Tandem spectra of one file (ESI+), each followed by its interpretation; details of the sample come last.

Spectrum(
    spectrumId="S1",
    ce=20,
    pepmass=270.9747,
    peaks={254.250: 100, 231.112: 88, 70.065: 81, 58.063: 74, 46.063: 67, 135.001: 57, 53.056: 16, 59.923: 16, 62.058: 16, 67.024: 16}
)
By mass alone: 70.065 C4H8N+, 62.058 C2H8NO+, 58.063 C3H8N+, 46.063 C2H8N+. Formula: undetermined. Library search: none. Retention time: 20.6 min.

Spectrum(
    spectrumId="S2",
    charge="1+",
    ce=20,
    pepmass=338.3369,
    peaks={57.068: (100, "C4H9+"), 43.054: (84, "C3H7+"), 338.336: 69, 55.053: (67, "C4H7+"), 67.053: (29, "C5H7+"), 69.068: (27, "C5H9+"), 71.085: (27, "C5H11+"), 321.310: (25, "C22H41O+ (NH3 lost)"), 238.247: 18, 55.018: (16, "C3H3O+")}
)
C22H44NO+; most likely C22H43NO as [M+H]+. No structure assigned. Retention time: 20.6 min.

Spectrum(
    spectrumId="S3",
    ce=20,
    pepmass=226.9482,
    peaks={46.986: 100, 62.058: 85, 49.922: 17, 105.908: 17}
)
Reads as inorganic or metal-containing ion. Retention time: 20.6 min.

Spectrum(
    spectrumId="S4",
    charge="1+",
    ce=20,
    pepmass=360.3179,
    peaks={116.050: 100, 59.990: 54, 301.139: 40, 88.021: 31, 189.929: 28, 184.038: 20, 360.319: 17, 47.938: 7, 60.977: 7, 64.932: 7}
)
The ion is C22H43NNaO+. Another ion of the same compound would help confirm this. Some main peaks are unassigned, so the spectrum may be mixed. Retention time: 20.6 min.

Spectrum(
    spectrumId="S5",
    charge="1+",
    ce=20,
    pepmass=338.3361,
    peaks={57.068: (100, "C4H9+"), 41.038: (98, "C3H5+"), 338.337: (62, "C22H44NO+ precursor"), 55.055: (61, "C4H7+"), 303.299: 54, 43.054: (49, "C3H7+"), 135.001: 39, 44.012: (33, "CH2NO+"), 128.105: (29, "C7H14NO+"), 86.094: (27, "C5H12N+")}
)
C22H44NO+; most likely C22H43NO as [M+H]+. No structure assigned. A better scan would help confirm this. Retention time: 20.6 min.

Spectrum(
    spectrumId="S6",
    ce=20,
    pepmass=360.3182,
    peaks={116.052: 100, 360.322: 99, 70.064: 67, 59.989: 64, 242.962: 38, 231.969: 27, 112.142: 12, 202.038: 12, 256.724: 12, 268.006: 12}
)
The ion is C22H43NNaO+. Another ion of the same compound would help confirm this. Retention time: 20.6 min.

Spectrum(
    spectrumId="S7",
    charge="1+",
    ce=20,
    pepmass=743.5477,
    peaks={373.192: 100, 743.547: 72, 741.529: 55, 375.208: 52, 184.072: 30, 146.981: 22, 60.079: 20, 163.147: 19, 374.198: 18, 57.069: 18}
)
By mass alone: 60.079 C3H10N+, 57.069 C4H9+. Formula: undetermined. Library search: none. Retention time: 20.6 min.

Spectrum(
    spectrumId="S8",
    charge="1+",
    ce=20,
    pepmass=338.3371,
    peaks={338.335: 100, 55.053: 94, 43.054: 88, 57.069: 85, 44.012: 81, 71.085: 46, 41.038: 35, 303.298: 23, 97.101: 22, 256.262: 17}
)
Losses from the precursor: H2O + NH3 to 303.298. Candidate ion formulas, none certain: C22H44NO+ (score 0.67, explains 78%). Top candidate: [M+H]+ of C22H43NO. Under C22H44NO+: assigned ions: 256.262 C16H34NO+, 97.101 C7H13+, 71.085 C5H11+, 57.069 C4H9+, 55.053 C4H7+, 44.012 CH2NO+, 43.054 C3H7+, 41.038 C3H5+. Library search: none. Retention time: 20.6 min.

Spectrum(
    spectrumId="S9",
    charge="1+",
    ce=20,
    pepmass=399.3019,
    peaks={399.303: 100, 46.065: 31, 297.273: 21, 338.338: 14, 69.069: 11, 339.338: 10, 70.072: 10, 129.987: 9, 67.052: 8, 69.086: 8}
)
By mass alone: 69.069 C5H9+, 46.065 C2H8N+. Formula: undetermined. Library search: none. Retention time: 20.6 min.

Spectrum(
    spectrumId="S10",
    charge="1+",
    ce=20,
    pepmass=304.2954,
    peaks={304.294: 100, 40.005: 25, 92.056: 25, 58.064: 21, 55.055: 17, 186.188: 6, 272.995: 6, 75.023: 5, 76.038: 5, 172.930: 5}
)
By mass alone: 76.038 C2H6NO2+, 58.064 C3H8N+, 55.055 C4H7+. Candidate ion formulas, none certain: C16H38N3O2+ (score 0.16, explains 71%). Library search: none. Retention time: 20.6 min.

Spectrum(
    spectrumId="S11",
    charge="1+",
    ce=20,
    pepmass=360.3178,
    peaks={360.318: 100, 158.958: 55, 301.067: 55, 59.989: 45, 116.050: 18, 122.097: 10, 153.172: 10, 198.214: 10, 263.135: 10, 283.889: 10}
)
The ion is C22H43NNaO+. Another ion of the same compound would help confirm this. Retention time: 20.7 min.

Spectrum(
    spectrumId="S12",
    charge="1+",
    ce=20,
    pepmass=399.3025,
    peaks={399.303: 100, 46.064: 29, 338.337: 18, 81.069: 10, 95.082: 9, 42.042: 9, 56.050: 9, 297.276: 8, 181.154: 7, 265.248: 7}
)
By mass alone: 56.050 C3H6N+, 46.064 C2H8N+. Formula: undetermined. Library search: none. Retention time: 20.7 min.

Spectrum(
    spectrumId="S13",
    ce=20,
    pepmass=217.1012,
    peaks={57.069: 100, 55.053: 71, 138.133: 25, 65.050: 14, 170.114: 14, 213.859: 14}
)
By mass alone: 57.069 C4H9+, 55.053 C4H7+. Candidate ion formulas, none certain: C17H13+ (score 0.38, explains 53%). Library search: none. Retention time: 20.7 min.

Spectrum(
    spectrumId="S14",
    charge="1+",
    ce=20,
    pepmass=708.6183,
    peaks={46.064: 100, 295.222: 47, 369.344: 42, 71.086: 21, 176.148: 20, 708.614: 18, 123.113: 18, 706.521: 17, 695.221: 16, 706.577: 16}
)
By mass alone: 71.086 C5H11+, 46.064 C2H8N+. Formula: undetermined. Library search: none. Retention time: 20.7 min.

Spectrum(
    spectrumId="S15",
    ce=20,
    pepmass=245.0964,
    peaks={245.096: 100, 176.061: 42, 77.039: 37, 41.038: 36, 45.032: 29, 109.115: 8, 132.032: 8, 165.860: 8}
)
By mass alone: 45.032 C2H5O+, 41.038 C3H5+. Candidate ion formulas, none certain: C18H13O+ (score 0.29, explains 74%). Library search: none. Retention time: 20.7 min.

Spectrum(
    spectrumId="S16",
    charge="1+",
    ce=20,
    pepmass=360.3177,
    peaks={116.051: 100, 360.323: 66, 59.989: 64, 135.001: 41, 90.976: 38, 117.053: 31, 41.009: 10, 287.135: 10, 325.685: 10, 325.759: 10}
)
The ion is C22H43NNaO+. Another ion of the same compound would help confirm this. Retention time: 20.7 min.

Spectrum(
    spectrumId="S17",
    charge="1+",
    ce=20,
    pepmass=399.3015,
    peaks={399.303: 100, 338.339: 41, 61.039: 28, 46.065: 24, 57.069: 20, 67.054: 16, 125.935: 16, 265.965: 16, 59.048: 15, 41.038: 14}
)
By mass alone: 59.048 C3H7O+, 57.069 C4H9+, 46.065 C2H8N+, 41.038 C3H5+. Formula: undetermined. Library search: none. Retention time: 20.7 min.

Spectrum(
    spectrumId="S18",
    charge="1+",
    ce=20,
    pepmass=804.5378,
    peaks={804.542: (100, "C44H80NNaO8P+ precursor"), 622.478: 37, 149.132: (30, "C11H17+"), 510.925: 28, 624.570: 25, 621.478: 24, 60.043: (24, "C2H6NO+"), 163.145: 23, 589.398: 22, 734.621: 22}
)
Ion formula probably C44H80NNaO8P+. A better scan would help confirm this. Retention time: 20.7 min.

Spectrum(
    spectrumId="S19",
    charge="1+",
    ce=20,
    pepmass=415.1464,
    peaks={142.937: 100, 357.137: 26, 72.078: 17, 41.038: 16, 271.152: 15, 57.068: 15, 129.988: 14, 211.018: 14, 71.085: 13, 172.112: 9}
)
By mass alone: 71.085 C5H11+, 57.068 C4H9+, 41.038 C3H5+. Formula: undetermined. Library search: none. Retention time: 20.7 min.

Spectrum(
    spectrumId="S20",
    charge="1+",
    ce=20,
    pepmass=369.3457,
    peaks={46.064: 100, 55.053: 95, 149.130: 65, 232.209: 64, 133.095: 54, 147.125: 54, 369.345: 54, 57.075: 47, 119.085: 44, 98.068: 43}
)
The ion is C27H45+. A better scan would help confirm this. The spectrum may be mixed. Retention time: 20.7 min.

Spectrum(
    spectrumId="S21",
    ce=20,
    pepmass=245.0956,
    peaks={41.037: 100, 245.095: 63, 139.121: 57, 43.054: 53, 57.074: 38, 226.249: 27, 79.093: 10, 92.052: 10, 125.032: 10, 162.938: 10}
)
By mass alone: 43.054 C3H7+, 41.037 C3H5+. Formula: undetermined. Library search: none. Retention time: 20.7 min.

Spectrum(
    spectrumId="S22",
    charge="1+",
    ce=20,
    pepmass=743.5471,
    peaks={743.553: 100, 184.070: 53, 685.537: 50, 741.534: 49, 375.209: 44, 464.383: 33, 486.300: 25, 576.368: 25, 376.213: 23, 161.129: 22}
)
Formula: undetermined. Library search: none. Retention time: 20.7 min.

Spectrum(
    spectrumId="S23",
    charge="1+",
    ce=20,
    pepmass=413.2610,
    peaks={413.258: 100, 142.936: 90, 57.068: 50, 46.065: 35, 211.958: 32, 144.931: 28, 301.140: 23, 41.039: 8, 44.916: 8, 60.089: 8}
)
By mass alone: 57.068 C4H9+, 46.065 C2H8N+, 41.039 C3H5+. Formula: undetermined. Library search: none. The spectrum may be mixed. Retention time: 20.7 min.

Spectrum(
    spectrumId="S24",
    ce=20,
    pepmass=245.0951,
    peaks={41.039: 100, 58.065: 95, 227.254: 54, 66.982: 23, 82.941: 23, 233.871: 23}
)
By mass alone: 58.065 C3H8N+, 41.039 C3H5+. Formula: undetermined. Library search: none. Retention time: 20.7 min.

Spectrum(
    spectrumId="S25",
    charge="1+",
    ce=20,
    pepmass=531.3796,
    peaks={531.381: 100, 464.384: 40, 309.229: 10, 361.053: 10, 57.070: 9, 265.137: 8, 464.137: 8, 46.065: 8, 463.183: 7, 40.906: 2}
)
By mass alone: 57.070 C4H9+, 46.065 C2H8N+. Formula: undetermined. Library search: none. Retention time: 20.7 min.

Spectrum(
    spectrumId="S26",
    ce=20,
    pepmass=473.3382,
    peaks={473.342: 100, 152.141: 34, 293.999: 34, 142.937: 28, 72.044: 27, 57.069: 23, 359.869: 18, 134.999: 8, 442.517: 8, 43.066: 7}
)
By mass alone: 72.044 C3H6NO+, 57.069 C4H9+. Formula: undetermined. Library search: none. Retention time: 20.7 min.

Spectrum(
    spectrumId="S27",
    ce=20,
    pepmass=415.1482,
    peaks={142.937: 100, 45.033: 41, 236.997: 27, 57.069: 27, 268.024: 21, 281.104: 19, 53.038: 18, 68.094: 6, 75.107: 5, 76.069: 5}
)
By mass alone: 57.069 C4H9+, 45.033 C2H5O+. Formula: undetermined. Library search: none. Retention time: 20.7 min.

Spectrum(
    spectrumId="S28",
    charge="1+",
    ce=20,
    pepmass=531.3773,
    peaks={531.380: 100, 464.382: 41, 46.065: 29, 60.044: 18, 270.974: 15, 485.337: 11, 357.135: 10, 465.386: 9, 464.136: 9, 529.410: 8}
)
Losses from the precursor: C2H6O to 485.337. By mass alone: 60.044 C2H6NO+, 46.065 C2H8N+. Formula: undetermined. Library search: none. Retention time: 20.7 min.

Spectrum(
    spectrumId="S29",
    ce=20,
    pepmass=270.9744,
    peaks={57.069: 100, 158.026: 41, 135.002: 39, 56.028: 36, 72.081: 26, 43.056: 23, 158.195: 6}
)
By mass alone: 57.069 C4H9+. Formula: undetermined. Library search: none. Retention time: 20.7 min.

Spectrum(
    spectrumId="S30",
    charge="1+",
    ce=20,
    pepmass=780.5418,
    peaks={780.542: (100, "C44H79NO8P+ precursor"), 184.070: (72, "C5H15NO4P+"), 60.044: (27, "C2H6NO+"), 146.979: 26, 86.095: (20, "C5H12N+"), 577.512: 17, 575.495: 17, 597.480: 13, 135.116: (13, "C10H15+"), 723.484: (13, "C41H72O8P+ (C3H7N lost)")}
)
Tentatively the lipid PC 36:5 (C44H78NO8P, [M+H]+). Retention time: 20.7 min.

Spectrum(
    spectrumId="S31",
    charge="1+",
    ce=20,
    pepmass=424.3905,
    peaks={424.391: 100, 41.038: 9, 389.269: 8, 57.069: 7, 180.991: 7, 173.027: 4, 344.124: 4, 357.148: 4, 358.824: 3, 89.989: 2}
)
By mass alone: 57.069 C4H9+, 41.038 C3H5+. Formula: undetermined. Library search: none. Retention time: 20.7 min.

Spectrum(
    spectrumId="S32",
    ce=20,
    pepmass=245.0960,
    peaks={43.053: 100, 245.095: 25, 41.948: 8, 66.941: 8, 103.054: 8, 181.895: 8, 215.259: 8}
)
By mass alone: 43.053 C3H7+. Candidate ion formulas, none certain: C18H13O+ (score 0.37, explains 53%). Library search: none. Retention time: 20.7 min.

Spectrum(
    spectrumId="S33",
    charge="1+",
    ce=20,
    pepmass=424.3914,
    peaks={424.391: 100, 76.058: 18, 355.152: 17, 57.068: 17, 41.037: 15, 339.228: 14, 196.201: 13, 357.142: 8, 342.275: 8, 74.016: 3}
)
By mass alone: 57.068 C4H9+, 41.037 C3H5+. Formula: undetermined. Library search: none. Retention time: 20.7 min.

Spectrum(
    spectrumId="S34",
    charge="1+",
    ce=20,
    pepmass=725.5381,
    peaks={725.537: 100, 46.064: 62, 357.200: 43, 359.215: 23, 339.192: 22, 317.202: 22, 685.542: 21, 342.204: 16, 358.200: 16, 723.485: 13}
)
By mass alone: 46.064 C2H8N+. Formula: undetermined. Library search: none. Retention time: 20.7 min.

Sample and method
Sample origin: Homo sapiens
Instrument: Bruker TIMS tof MS
Study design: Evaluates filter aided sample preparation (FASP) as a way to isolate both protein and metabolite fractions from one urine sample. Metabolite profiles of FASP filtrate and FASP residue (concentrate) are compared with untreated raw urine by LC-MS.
Sample: extract: untreated raw urine; material: urine; sample source: Urine; chromatography: Reversed phase; Bruker Intensity Solo 1.8 C18-2 (2.1 × 100 mm 1.8 μm 90 Å); factor: Metabolite peak Area
Dataset: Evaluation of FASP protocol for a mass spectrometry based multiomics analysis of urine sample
